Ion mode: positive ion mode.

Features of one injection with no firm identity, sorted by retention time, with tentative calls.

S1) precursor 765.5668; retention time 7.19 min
175.1486 : 71 (C13H19+)
309.2589 : 189 (C23H33+)
337.2507 : 223
355.2637 : 999 (C24H35O2+)
356.2661 : 278
357.2775 : 939
358.2841 : 156
373.2738 : 330 (C24H37O3+)
729.5455 : 385 (C48H73O5+)
730.5514 : 220 (C48H74O5+•)
-> Ion formula probably C48H77O7+.
Structure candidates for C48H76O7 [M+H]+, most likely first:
- CC(CCC(=O)OC1CCC2(C)C(CCC3C2CC(O)C2(C)C(C(C)CCC(=O)O)CCC32)C1)C1CCC2C3CCC4CC(O)CCC4(C)C3CC(=O)C12C (0.28)
- not listed (0.72)

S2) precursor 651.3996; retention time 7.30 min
164.9214 : 68
264.8491 : 45
615.4243 : 999 (C35H60NaO7+)
616.4291 : 422
617.4310 : 60
649.3871 : 208
651.4003 : 759 (C35H61ClNaO7+ (precursor))
-> Ion C35H61ClNaO7+, likely [M+Na]+ of C35H61ClO7; structure open.
Structure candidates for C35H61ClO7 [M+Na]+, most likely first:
- CCC(CCC(C)C1CCC2C3CC(Cl)C4(O)CC(OC5OC(CO)C(O)C(O)C5O)CCC4(C)C3CCC12C)C(C)C (0.46)
- not listed (0.54)

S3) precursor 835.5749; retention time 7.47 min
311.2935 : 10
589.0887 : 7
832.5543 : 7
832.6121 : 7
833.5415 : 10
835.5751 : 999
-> Ion formula probably C42H84NaO14+. Another ion of the same compound would help confirm this.

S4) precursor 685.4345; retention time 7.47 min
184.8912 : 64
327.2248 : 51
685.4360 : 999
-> Composition C42H63NaO4P+; not identified further. Another ion of the same compound would help confirm this.

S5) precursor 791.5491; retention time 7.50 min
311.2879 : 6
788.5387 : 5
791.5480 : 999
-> Ion formula probably C40H80NaO13+. Another ion of the same compound would help confirm this.

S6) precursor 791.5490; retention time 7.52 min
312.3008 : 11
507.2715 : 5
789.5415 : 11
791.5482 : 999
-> Composition C40H80NaO13+; not identified further. Another ion of the same compound would help confirm this.

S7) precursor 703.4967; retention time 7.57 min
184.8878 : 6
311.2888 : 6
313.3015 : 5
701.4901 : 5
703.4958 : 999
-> Composition C36H72NaO11+; not identified further. Another ion of the same compound would help confirm this.

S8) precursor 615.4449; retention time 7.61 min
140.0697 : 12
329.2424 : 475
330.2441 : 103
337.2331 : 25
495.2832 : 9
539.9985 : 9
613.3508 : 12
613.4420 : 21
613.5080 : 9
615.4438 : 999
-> Likely siloxane background ion. A better scan would help confirm this.

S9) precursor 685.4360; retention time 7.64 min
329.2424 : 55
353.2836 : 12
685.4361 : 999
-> Composition C42H63NaO4P+; not identified further. Another ion of the same compound would help confirm this.

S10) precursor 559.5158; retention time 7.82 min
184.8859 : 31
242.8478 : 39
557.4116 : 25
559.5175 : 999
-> Composition C34H68N2NaO2+; not identified further. Another ion of the same compound would help confirm this.

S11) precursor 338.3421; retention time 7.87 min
83.0860 : 999 (C6H11+)
95.0863 : 873 (C7H11+)
97.1011 : 926 (C7H13+)
100.0752 : 824 (C5H10NO+)
107.0859 : 720 (C8H11+)
114.0916 : 683 (C6H12NO+)
121.1018 : 730 (C9H13+)
135.1167 : 884 (C10H15+)
149.1320 : 604 (C11H17+)
338.3412 : 791 (C22H44NO+ (precursor))
-> Ion C22H44NO+, likely [M+H]+ of C22H43NO; structure open. Class: Fatty Acyls.

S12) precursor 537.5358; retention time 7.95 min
254.2476 : 12
281.2959 : 163 (C18H37N2+)
282.2794 : 999 (C18H36NO+)
283.2831 : 212
284.2854 : 19
299.3062 : 189 (C18H39N2O+)
300.3067 : 45
301.3125 : 12
310.3108 : 12
537.5366 : 24 (C34H69N2O2+ (precursor))
-> Tentatively N-[2-(hexadecanoylamino)ethyl]hexadecanamide, CCCCCCCCCCCCCCCC(=O)NCCNC(=O)CCCCCCCCCCCCCCC or a related isomer (C34H68N2O2, [M+H]+). Class: Fatty Acyls.
Structure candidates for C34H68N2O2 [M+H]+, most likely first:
- N-[2-(hexadecanoylamino)ethyl]hexadecanamide, CCCCCCCCCCCCCCCC(=O)NCCNC(=O)CCCCCCCCCCCCCCC (0.68)
- not listed (0.32)

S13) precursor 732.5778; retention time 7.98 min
158.0792 : 88
161.1329 : 73 (C12H17+)
201.1628 : 97
215.1813 : 115
243.1744 : 88 (C17H23O+)
321.2574 : 136 (C24H33+)
339.2695 : 330 (C24H35O+)
340.2692 : 111
414.3016 : 999 (C26H40NO3+)
415.3045 : 314
-> Ion C44H78NO7+, likely [M+H]+ of C44H77NO7; structure open.
Structure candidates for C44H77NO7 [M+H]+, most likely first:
- CCCCCCC(O)CCCCCCCCCCC(=O)OC1CCC2(C)C(CCC3C2CC(O)C2(C)C(C(C)CCC(=O)NCC(=O)O)CCC32)C1 (in silico) (0.16)
- not listed (0.84)

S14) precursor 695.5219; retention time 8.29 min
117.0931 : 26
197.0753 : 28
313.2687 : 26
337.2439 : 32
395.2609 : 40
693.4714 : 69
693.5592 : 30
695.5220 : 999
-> Ion formula probably C42H72NaO6+. A better scan would help confirm this.

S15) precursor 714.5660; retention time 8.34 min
163.1470 : 109
189.1619 : 136
215.1791 : 126 (C16H23+)
323.2738 : 299 (C24H35+)
324.2810 : 135 (C24H36+•)
339.2688 : 188 (C24H35O+)
341.2850 : 366 (C24H37O+)
414.3018 : 408 (C26H40NO3+)
416.3159 : 999 (C26H42NO3+)
417.3151 : 320
-> Ion formula probably C44H76NO6+.
Structure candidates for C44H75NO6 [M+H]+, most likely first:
- CCCCCCC(O)CC=CCCCCCCCC(=O)OC1CCC2(C)C(CCC3C2CCC2(C)C(C(C)CCC(=O)NCC(=O)O)CCC32)C1 (in silico) (0.08)
- CCCCCCC(O)CC=CCCCCCCCC(=O)OC1CC2C(CCC3CCCCC32C)C2CCC(C(C)CCC(=O)NCC(=O)O)C12C (in silico) (0.03)
- not listed (0.89)

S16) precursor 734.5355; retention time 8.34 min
163.1476 : 113 (C12H19+)
309.2568 : 361
337.2523 : 205 (C24H33O+)
355.2606 : 306
356.2704 : 111 (C24H36O2+•)
357.2787 : 999 (C24H37O2+)
358.2825 : 198
359.2938 : 188 (C24H39O2+)
430.2948 : 227 (C26H40NO4+)
734.5255 : 115
-> Ion formula probably C46H72NO6+.
Structure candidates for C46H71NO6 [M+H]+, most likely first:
- CCC=CCC=CCC=CCC=CCC=CCCCC(=O)OC1CCC2(C)C(CCC3C2CC(O)C2(C)C(C(C)CCC(=O)NCC(=O)O)CCC32)C1 (0.22)
- not listed (0.78)

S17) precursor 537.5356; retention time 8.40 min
184.8888 : 39
256.2646 : 40 (C16H34NO+)
281.2939 : 191
282.2796 : 999 (C18H36NO+)
283.2832 : 195
299.3040 : 187
300.3105 : 75
408.7916 : 34
426.7955 : 32
519.5228 : 36
-> Tentatively N-[2-(hexadecanoylamino)ethyl]hexadecanamide, CCCCCCCCCCCCCCCC(=O)NCCNC(=O)CCCCCCCCCCCCCCC or a related isomer (C34H68N2O2, [M+H]+). A better scan would help confirm this.
Structure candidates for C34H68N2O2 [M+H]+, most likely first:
- N-[2-(hexadecanoylamino)ethyl]hexadecanamide, CCCCCCCCCCCCCCCC(=O)NCCNC(=O)CCCCCCCCCCCCCCC (0.65)
- not listed (0.35)

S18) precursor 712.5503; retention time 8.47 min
135.1162 : 94 (C10H15+)
158.0797 : 94
201.1658 : 140
215.1798 : 120 (C16H23+)
321.2566 : 159
339.2680 : 389 (C24H35O+)
414.3008 : 999 (C26H40NO3+)
415.3048 : 414
416.3127 : 89
710.1650 : 77
-> Tentatively CCCCCC=CCC=CCCCCCCCC(=O)OC1CCC2(C)C(CCC3C2CC(O)C2(C)C(C(C)CCC(=O)NCC(=O)O)CCC32)C1 or a related isomer (C44H73NO6, [M+H]+). Class: Steroids and steroid derivatives.
Structure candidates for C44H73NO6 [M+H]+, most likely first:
- CCCCCC=CCC=CCCCCCCCC(=O)OC1CCC2(C)C(CCC3C2CC(O)C2(C)C(C(C)CCC(=O)NCC(=O)O)CCC32)C1 (0.55)
- not listed (0.45)

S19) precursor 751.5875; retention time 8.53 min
181.1211 : 43
195.1382 : 55 (C12H19O2+)
215.1794 : 38
221.1533 : 55 (C14H21O2+)
275.2029 : 41
339.2680 : 77 (C24H35O+)
357.2794 : 999 (C24H37O2+)
358.2820 : 274
359.2918 : 174
360.2945 : 40
-> Tentatively CC(CCC(=O)O)C1CCC2C3CCC4CC(OC(=O)CCC(C)C5CCC6C7CCC8CC(O)CCC8(C)C7CC(O)C56C)CCC4(C)C3CCC12C or a related isomer (C48H78O6, [M+H]+). Class: Steroids and steroid derivatives.
Structure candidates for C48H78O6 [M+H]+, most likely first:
- CC(CCC(=O)O)C1CCC2C3CCC4CC(OC(=O)CCC(C)C5CCC6C7CC(O)C8CC(O)CCC8(C)C7CCC56C)CCC4(C)C3CCC12C (0.12)
- CC(CCC(=O)OC1CCC2(C)C(CCC3C2CC(O)C2(C)C(C(C)CCC(=O)O)CCC32)C1)C1CCC2C3CCC4CC(O)CCC4(C)C3CCC12C (0.09)
- CC(CCC(=O)O)C1CCC2C3CCC4CC(OC(=O)CCC(C)C5CCC6C7CCC8CC(O)CCC8(C)C7CC(O)C56C)CCC4(C)C3CCC12C (0.08)
- CC(CCC(=O)OC1CCC2(C)C(C1)CC(O)C1C2CCC2(C)C(C(C)CCC(=O)O)CCC12)C1CCC2C3CCC4CC(O)CCC4(C)C3CCC12C (in silico) (0.06)
- CC(CCC(=O)O)C1CCC2C3CCC4CC(OC(=O)CCC(C)C5CCC6C7C(O)CC8CC(O)CCC8(C)C7CCC56C)CCC4(C)C3CCC12C (0.05)
- not listed (0.60)

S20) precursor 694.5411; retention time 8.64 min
158.0810 : 83 (C7H12NO3+)
201.1646 : 208 (C15H21+)
215.1802 : 161 (C16H23+)
243.2125 : 69
318.2035 : 109
321.2560 : 288
339.2686 : 390 (C24H35O+)
340.2755 : 76
414.3009 : 999 (C26H40NO3+)
415.3036 : 340
-> Tentatively CCCCCC=CCC=CCCCCCCCC(=O)OC1CCC2(C)C(CCC3C2CC(O)C2(C)C(C(C)CCC(=O)NCC(=O)O)CCC32)C1 or a related isomer (C44H73NO6, [M+H-H2O]+).
Structure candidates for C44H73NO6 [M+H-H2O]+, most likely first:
- CCCCCC=CCC=CCCCCCCCC(=O)OC1CCC2(C)C(CCC3C2CC(O)C2(C)C(C(C)CCC(=O)NCC(=O)O)CCC32)C1 (0.57)
- not listed (0.43)

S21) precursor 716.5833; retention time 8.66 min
177.1300 : 39
217.1982 : 38
283.2640 : 41 (C18H35O2+)
323.2730 : 286 (C24H35+)
324.2769 : 67
341.2841 : 392 (C24H37O+)
342.2885 : 126
416.3166 : 999 (C26H42NO3+)
417.3191 : 304
418.3233 : 57
-> Ion C44H78NO6+, likely [M+H]+ of C44H77NO6; structure open. Class: Steroids and steroid derivatives.
Structure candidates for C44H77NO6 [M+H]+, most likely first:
- CCCCCCC(O)CCCCCCCCCCC(=O)OC1CCC2(C)C(CCC3C2CCC2(C)C(C(C)CCC(=O)NCC(=O)O)CCC32)C1 (in silico) (0.17)
- not listed (0.83)

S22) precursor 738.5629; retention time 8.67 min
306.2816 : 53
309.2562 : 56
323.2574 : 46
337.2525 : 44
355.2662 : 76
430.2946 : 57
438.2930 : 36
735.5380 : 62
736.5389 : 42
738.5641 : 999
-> Ion formula probably C44H77NNaO6+. Another ion of the same compound would help confirm this.

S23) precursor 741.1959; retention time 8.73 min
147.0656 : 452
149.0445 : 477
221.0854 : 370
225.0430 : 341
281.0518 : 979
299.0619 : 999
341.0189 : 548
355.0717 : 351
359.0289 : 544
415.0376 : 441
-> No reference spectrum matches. Formula: undetermined. Low-mass fragments fit 147.0656 C6H11O4+.

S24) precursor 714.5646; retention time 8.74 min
158.0810 : 250 (C7H12NO3+)
321.2605 : 276
323.2734 : 407 (C24H35+)
339.2690 : 543 (C24H35O+)
341.2852 : 330 (C24H37O+)
355.2625 : 192 (C24H35O2+)
414.3015 : 999 (C26H40NO3+)
415.3028 : 405
416.3151 : 983 (C26H42NO3+)
417.3190 : 410
-> Ion formula probably C44H76NO6+.
Structure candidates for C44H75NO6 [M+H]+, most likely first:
- CCCCCCCCC=CCCCCCCCC(=O)OC1CCC2(C)C(CCC3C2CC(O)C2(C)C(C(C)CCC(=O)NCC(=O)O)CCC32)C1 (in silico) (0.08)
- CCCCCCC(O)CC=CCCCCCCCC(=O)OC1CCC2(C)C(CCC3C2CCC2(C)C(C(C)CCC(=O)NCC(=O)O)CCC32)C1 (in silico) (0.06)
- not listed (0.86)

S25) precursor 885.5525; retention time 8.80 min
547.2346 : 722 (C33H31N4O4+)
548.2368 : 267
579.2562 : 103
580.2649 : 48
606.2504 : 268 (C35H34N4O6+•)
607.2542 : 999 (C35H35N4O6+)
608.2585 : 443
609.2664 : 78
857.5495 : 56
885.5518 : 486 (C55H73N4O6+ (precursor))
-> Ion C55H73N4O6+, likely [M+H]+ of C55H72N4O6; structure open. Class: Tetrapyrroles and derivatives.
Structure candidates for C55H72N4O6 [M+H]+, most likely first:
- C=CC1=C(C)C2=NC1=CC1=NC(=C(CC)C1=CO)C=c1[nH]c3c(c1C)C(=O)C(C(=O)OC)C=3C1=NC(=C2)C(C)C1CCC(=O)OCC=C(C)CCCC(C)CCCC(C)CCCC(C)C (0.30)
- C=CC1=C(C)C2=NC1=CC1=NC(=CC3=NC4=C(C5=NC(=C2)C(C)C5CCC(=O)OCC=C(C)CCCC(C)CCCC(C)CCCC(C)C)C(O)(C(=O)OC)C(=O)C4=C3C)C(CC)=C1C (0.07)
- C=CC1=C2C=C3N=C(C=c4[nH]c5c(c4C)C(=O)C(C(=O)OC)C=5C4=NC(=CC(=N2)C1=CO)C(C)C4CCC(=O)OCC=C(C)CCCC(C)CCCC(C)CCCC(C)C)C(CC)=C3C (0.04)
- not listed (0.59)

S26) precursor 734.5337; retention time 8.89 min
175.1355 : 14
313.2810 : 17
454.2931 : 181 (C26H41NNaO4+)
455.3004 : 66 (C26H42NNaO4+•)
659.5074 : 29
660.5156 : 22
716.5205 : 23
717.5284 : 19
732.5196 : 35
734.5336 : 999 (C44H73NNaO6+ (precursor))
-> Ion C44H73NNaO6+, likely [M+Na]+ of C44H73NO6; structure open. Class: Steroids and steroid derivatives.
Structure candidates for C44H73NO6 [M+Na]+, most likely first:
- CCCCCC=CCC=CCCCCCCCC(=O)OC1CCC2(C)C(CCC3C2CC(O)C2(C)C(C(C)CCC(=O)NCC(=O)O)CCC32)C1 (0.48)
- CCCCCC=CCC=CCCCCCCCC(=O)OC1CCC2(C)C(C1)CC(O)C1C2CCC2(C)C(C(C)CCC(=O)NCC(=O)O)CCC12 (in silico) (0.07)
- not listed (0.45)

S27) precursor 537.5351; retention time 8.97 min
281.2953 : 168 (C18H37N2+)
282.2794 : 999 (C18H36NO+)
283.2830 : 217
299.3057 : 181 (C18H39N2O+)
318.7954 : 140
355.0678 : 88
363.7910 : 122
408.7896 : 72
471.7921 : 68
535.2604 : 59
-> Tentatively N-[2-(hexadecanoylamino)ethyl]hexadecanamide, CCCCCCCCCCCCCCCC(=O)NCCNC(=O)CCCCCCCCCCCCCCC or a related isomer (C34H68N2O2, [M+H]+). Class: Fatty Acyls.
Structure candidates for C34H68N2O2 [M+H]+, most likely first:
- N-[2-(hexadecanoylamino)ethyl]hexadecanamide, CCCCCCCCCCCCCCCC(=O)NCCNC(=O)CCCCCCCCCCCCCCC (0.63)
- not listed (0.37)

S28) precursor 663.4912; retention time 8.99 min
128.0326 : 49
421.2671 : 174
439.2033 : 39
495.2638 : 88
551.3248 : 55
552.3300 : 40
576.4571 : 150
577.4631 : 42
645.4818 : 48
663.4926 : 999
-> Tentatively Topostin D (D640), CCCCCCCCCCCCCC(CC(=O)NCC(=O)NC(CO)C(=O)O)OC(=O)CCCCCCCCCCCC(C)C or a related isomer (C36H68N2O7, [M+Na]+).

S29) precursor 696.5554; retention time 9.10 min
149.1360 : 59
158.0801 : 136
201.1646 : 159 (C15H21+)
215.1805 : 129 (C16H23+)
318.2047 : 102
321.2586 : 200 (C24H33+)
322.2623 : 60
339.2687 : 331 (C24H35O+)
414.3018 : 999 (C26H40NO3+)
415.3042 : 296
-> Ion formula probably C44H74NO5+.

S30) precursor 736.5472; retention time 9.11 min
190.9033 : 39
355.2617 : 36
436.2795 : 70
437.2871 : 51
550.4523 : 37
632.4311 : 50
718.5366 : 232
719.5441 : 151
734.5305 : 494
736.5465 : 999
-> Ion formula probably C44H75NNaO6+.
